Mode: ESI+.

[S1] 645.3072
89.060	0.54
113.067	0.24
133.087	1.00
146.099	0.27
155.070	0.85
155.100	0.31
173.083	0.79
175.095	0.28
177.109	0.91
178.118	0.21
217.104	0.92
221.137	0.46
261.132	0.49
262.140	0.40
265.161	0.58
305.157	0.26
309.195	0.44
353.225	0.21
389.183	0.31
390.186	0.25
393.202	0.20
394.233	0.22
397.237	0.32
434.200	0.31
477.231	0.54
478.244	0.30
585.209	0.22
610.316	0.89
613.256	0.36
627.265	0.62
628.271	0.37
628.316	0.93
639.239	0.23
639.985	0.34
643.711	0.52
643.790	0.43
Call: By mass alone: 133.087 C6H13O3+, 89.060 C4H9O2+. Formula: undetermined. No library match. It comes off at 19 s.

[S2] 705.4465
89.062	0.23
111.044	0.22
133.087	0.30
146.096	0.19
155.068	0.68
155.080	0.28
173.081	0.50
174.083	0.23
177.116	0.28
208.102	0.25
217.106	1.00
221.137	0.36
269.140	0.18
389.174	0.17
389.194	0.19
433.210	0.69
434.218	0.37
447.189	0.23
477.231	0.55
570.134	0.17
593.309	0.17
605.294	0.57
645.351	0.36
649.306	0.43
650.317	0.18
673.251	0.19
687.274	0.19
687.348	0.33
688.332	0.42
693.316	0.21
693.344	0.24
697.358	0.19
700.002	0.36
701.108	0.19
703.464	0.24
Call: By mass alone: 146.096 C10H12N+, 133.087 C6H13O3+. Formula: undetermined. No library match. It comes off at 19 s.

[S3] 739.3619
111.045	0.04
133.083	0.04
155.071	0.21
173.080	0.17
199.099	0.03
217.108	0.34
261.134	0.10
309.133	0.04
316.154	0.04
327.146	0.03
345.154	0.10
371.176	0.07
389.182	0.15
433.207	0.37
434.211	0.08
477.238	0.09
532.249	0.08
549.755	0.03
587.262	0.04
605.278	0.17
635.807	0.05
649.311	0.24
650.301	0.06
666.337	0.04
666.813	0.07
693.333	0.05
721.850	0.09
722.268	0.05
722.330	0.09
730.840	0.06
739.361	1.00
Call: By mass alone: 155.071 C8H11O3+, 111.045 C6H7O2+. Formula: undetermined. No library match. It comes off at 20 s.

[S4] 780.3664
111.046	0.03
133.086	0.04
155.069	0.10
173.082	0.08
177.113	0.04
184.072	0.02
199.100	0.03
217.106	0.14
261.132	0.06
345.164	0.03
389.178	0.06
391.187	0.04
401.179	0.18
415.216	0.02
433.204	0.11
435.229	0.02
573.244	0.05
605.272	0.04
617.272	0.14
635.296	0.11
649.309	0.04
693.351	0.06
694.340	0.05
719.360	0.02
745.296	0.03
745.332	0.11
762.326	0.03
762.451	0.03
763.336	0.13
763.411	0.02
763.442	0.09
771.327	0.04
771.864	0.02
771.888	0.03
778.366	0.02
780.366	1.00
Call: Mass differences fit H2O + NH3 to 745.332. By mass alone: 133.086 C6H13O3+. Formula: undetermined. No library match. It comes off at 20 s.

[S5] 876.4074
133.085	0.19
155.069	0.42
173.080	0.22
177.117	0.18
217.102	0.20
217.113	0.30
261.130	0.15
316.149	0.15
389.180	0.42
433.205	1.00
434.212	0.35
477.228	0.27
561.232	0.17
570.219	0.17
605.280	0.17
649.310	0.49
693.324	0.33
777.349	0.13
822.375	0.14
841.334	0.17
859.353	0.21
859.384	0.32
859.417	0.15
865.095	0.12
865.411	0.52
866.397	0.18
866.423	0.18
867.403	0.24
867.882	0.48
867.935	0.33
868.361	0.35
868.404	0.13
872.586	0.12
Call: Mass differences fit NH3 to 859.384, 3 H2O to 822.375. Formula: undetermined. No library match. It comes off at 20 s.

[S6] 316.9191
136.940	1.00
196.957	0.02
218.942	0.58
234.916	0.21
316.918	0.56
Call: Reads as salt cluster ion (C4H9O8PNaK2+). (p = 0.97). It comes off at 24 s.

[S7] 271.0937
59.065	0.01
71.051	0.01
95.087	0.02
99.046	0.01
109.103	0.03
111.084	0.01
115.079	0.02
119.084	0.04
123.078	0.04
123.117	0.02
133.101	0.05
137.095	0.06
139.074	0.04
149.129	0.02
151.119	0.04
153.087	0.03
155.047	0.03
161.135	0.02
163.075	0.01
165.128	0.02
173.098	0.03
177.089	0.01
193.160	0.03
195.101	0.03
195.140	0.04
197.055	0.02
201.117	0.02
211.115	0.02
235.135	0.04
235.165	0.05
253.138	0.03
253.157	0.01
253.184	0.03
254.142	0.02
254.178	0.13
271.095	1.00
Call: By mass alone: 133.101 C10H13+. Formula: undetermined. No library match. It comes off at 26 s.

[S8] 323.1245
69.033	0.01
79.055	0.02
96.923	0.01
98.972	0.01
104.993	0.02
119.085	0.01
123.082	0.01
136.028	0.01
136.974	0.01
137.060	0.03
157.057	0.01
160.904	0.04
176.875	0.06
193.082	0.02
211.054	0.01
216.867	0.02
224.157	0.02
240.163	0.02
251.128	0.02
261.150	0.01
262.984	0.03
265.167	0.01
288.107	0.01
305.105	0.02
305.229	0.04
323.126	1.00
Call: By mass alone: 119.085 C9H11+, 79.055 C6H7+. Formula: undetermined. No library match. It comes off at 27 s.

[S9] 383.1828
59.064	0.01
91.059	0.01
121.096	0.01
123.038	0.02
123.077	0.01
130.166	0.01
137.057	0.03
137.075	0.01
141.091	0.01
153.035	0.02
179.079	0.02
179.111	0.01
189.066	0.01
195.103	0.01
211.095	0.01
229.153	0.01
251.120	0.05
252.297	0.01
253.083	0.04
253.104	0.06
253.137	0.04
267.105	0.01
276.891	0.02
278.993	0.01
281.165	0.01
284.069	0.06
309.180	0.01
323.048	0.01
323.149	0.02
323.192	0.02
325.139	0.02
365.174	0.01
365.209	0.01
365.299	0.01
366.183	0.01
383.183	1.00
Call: Mass differences fit H2O to 365.174. By mass alone: 121.096 C4H13N2O2+. Formula: undetermined. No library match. It comes off at 28 s.

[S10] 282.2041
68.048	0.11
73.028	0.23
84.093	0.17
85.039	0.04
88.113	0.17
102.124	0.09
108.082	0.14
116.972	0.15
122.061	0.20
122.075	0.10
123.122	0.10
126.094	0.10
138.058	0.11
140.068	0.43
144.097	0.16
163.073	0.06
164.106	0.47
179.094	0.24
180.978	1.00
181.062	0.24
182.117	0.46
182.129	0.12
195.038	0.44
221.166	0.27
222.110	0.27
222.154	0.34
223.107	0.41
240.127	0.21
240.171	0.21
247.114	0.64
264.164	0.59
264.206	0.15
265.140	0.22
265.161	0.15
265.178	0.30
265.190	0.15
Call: Mass differences fit NH3 to 265.178. By mass alone: 88.113 C5H14N+, 73.028 C3H5O2+. Formula: undetermined. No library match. It comes off at 37 s.

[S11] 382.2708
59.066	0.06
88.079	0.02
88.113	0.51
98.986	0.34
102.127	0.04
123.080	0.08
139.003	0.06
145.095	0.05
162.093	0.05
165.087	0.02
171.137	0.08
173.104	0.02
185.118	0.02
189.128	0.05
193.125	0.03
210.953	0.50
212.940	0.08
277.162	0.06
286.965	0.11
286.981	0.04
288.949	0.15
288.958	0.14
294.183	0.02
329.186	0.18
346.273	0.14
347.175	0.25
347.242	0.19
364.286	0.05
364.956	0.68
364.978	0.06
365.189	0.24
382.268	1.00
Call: By mass alone: 102.127 C6H16N+, 88.113 C5H14N+. Formula: undetermined. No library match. It comes off at 37 s.

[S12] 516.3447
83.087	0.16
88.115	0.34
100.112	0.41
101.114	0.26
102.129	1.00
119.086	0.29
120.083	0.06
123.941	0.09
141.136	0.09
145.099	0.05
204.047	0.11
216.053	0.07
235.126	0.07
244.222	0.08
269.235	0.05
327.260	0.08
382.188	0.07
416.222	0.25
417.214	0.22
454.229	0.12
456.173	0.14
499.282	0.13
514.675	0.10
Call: By mass alone: 119.086 C9H11+, 102.129 C6H16N+, 100.112 C6H14N+, 83.087 C6H11+. Formula: undetermined. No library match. It comes off at 38 s.

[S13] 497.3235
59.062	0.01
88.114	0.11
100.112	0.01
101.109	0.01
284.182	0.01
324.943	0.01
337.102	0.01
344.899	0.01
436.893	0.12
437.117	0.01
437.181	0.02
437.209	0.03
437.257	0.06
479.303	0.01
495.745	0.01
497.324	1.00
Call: By mass alone: 101.109 C5H13N2+, 100.112 C6H14N+. Formula: undetermined. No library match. It comes off at 41 s.

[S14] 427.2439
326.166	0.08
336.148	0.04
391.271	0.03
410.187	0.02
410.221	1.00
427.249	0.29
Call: Ranked ion formulas (unconfirmed): C25H32N4NaO+ (79% of fragment height). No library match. It comes off at 45 s.

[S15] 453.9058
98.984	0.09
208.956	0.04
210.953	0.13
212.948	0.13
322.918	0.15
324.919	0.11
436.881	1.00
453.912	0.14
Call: Likely inorganic or metal-containing ion. (p = 0.80). It comes off at 51 s.

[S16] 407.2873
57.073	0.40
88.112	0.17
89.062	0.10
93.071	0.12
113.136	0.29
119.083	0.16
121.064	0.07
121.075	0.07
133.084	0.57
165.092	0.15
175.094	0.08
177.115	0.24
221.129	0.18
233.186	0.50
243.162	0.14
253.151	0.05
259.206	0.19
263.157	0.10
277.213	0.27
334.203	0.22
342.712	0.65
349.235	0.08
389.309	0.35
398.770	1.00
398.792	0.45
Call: By mass alone: 165.092 C10H13O2+, 93.071 C7H9+, 88.112 C5H14N+. Formula: undetermined. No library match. It comes off at 60 s.

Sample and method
Run details: run type: pooled QC
Dataset: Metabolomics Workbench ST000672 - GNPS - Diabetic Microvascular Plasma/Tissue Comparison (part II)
